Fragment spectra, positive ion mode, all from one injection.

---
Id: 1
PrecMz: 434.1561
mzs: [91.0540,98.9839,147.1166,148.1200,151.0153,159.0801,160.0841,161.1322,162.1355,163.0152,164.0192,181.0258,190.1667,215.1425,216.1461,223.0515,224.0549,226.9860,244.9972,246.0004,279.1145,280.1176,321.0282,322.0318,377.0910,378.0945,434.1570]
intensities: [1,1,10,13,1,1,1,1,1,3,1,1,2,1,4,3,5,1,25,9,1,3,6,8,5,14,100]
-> Losses from the precursor: C4H8 to 378.0945. Fragments with one fitting formula: 147.1166 C11H15+. No confident formula. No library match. Eluted at 9.1 min.

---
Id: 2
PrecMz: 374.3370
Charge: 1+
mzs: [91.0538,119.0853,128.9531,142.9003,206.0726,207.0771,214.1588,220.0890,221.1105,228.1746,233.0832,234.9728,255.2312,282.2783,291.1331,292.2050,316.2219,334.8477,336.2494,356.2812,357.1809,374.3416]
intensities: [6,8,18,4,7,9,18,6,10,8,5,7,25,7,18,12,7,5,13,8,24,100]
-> Fragments with one fitting formula: 119.0853 C9H11+, 91.0538 C7H7+. No confident formula. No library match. Eluted at 9.1 min.

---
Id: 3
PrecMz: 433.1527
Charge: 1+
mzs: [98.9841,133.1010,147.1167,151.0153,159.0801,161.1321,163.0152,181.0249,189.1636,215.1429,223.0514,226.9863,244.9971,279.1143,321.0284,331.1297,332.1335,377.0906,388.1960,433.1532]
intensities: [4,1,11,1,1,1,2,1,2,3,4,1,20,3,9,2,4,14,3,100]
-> Losses from the precursor: C4H8 to 377.0906. Fragments with one fitting formula: 161.1321 C12H17+, 147.1167 C11H15+. Formula candidates: C24H27NaO4P+ (score 0.14, explains 91%). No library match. Eluted at 9.2 min.

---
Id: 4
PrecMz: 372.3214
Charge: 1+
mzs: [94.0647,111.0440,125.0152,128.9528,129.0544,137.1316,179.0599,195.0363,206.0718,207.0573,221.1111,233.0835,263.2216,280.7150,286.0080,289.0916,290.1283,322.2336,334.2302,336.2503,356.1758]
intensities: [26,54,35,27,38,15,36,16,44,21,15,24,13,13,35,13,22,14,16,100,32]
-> Fragments with one fitting formula: 129.0544 C6H9O3+, 111.0440 C6H7O2+, 94.0647 C6H8N+. No confident formula. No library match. Eluted at 9.3 min.

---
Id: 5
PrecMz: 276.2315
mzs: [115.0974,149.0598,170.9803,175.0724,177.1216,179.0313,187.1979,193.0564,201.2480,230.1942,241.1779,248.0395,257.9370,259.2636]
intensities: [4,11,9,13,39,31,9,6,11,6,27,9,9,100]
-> The ion is C18H30NO+. This scan alone may not settle the call. Much of the strong signal is not assigned to this ion. Eluted at 9.3 min.

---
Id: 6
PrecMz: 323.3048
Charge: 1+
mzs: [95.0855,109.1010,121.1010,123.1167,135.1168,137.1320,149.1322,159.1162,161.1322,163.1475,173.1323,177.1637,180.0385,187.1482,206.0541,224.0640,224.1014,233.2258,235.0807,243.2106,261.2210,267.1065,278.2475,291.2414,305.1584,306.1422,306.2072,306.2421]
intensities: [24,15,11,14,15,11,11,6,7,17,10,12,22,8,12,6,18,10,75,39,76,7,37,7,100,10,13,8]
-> Losses from the precursor: C2H7N to 278.2475. Fragments with one fitting formula: 163.1475 C12H19+, 149.1322 C11H17+, 137.1320 C10H17+, 135.1168 C10H15+, 123.1167 C9H15+, 121.1010 C9H13+, 109.1010 C8H13+, 95.0855 C7H11+. No confident formula. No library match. Eluted at 9.3 min.

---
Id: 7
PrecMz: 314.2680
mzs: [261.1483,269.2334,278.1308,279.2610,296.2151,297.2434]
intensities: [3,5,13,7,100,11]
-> The ion is C18H36NO3+. This scan alone may not settle the call. Much of the strong signal is not assigned to this ion. Eluted at 9.6 min.

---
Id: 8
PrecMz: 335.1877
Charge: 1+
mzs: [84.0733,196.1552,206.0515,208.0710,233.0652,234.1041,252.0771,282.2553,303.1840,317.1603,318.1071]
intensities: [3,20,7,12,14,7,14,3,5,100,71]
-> The ion is C19H28ClN2O+. This scan alone may not settle the call. Much of the strong signal is not assigned to this ion. Eluted at 9.6 min.

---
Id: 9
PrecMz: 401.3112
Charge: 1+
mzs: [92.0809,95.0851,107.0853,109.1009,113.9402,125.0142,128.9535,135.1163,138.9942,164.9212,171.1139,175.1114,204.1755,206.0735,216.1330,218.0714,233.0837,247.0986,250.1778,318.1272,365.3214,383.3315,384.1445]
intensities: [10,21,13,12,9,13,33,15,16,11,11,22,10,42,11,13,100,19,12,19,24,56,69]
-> Fragments with one fitting formula: 135.1163 C10H15+, 109.1009 C8H13+, 107.0853 C8H11+, 95.0851 C7H11+. No confident formula. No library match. Eluted at 9.6 min.

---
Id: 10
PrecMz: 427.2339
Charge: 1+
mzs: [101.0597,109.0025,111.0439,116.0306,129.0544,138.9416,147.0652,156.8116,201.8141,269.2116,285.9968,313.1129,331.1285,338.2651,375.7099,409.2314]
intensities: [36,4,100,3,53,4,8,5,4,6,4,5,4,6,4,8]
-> Fragments with one fitting formula: 147.0652 C6H11O4+, 129.0544 C6H9O3+, 111.0439 C6H7O2+, 101.0597 C5H9O2+. Formula candidates: C22H36ClN2O4+ (score 0.11, explains 58%). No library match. Eluted at 10.0 min.

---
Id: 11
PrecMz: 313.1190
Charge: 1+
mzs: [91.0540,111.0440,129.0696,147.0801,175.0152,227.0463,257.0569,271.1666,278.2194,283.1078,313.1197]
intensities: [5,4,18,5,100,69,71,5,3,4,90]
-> Losses from the precursor: C4H8 to 257.0569. Formula candidates: C15H22O5P+ (score 0.61, explains 85%). Top candidate: [M+H]+ of C15H21O5P. If C15H22O5P+: fragments: 283.1078 C14H20O4P+, 257.0569 C11H14O5P+, 227.0463 C10H12O4P+, 175.0152 C6H8O4P+, 147.0801 C10H11O+, 129.0696 C10H9+, 91.0540 C7H7+. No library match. Eluted at 10.0 min.

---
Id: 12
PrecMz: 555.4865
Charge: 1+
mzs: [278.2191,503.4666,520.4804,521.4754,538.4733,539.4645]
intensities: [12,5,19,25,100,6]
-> Tentative composition C36H63N2O2+. This scan alone may not settle the call. Much of the strong signal is not assigned to this ion. Eluted at 10.1 min.

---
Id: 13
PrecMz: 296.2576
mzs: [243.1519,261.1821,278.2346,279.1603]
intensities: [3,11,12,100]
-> The ion is C18H34NO2+. This scan alone may not settle the call. Much of the strong signal is not assigned to this ion. Eluted at 10.1 min.

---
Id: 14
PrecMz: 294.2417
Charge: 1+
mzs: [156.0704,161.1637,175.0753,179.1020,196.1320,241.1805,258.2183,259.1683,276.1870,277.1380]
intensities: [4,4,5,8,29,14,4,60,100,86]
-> The ion is C18H32NO2+. This scan alone may not settle the call. Much of the strong signal is not assigned to this ion. Eluted at 10.2 min.

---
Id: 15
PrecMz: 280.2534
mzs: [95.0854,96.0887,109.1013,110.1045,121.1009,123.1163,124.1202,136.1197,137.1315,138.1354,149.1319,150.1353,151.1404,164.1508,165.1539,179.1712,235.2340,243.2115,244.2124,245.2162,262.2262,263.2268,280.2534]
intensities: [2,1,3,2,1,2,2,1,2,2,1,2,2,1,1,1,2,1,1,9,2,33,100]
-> Tentative composition C18H32NO+. What was isolated is the M+2 isotope of that ion. Eluted at 10.3 min.

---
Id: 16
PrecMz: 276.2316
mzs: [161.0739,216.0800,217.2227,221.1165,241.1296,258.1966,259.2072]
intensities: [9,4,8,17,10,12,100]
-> The ion is C18H30NO+. This scan alone may not settle the call. Eluted at 10.4 min.

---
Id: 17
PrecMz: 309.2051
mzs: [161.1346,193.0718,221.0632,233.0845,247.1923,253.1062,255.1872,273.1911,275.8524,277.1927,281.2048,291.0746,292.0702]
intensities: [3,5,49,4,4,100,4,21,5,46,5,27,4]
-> The ion is C18H29O4+. This scan alone may not settle the call. Much of the strong signal is not assigned to this ion. Eluted at 10.9 min.

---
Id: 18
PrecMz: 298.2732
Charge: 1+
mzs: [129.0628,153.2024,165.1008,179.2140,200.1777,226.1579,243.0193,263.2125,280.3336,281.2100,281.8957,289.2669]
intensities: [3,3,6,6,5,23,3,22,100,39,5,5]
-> Tentative composition C18H36NO2+. Much of the strong signal is not assigned to this ion. Eluted at 11.0 min.

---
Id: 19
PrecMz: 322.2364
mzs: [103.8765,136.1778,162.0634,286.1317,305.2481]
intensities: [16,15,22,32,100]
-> The ion is C19H32NO3+. Eluted at 11.1 min.

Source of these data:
Species: Mus musculus
Instrument: LTQ Orbitrap Velos
Study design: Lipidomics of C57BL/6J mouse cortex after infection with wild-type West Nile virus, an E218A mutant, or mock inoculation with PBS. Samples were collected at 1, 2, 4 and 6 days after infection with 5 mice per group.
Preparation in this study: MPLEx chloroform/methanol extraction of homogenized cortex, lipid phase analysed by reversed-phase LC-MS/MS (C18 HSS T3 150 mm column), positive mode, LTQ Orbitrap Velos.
Sample metadata: treatment: mock (PBS); extract: MPLEx chloroform/methanol, lipid phase; material: brain cortex; method: LC-MS/MS lipidomics, positive mode, C18 150 mm; time: 1 days; strain: C57BL/6J
Study: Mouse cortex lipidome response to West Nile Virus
Keywords: omics, lipidomics, WNV
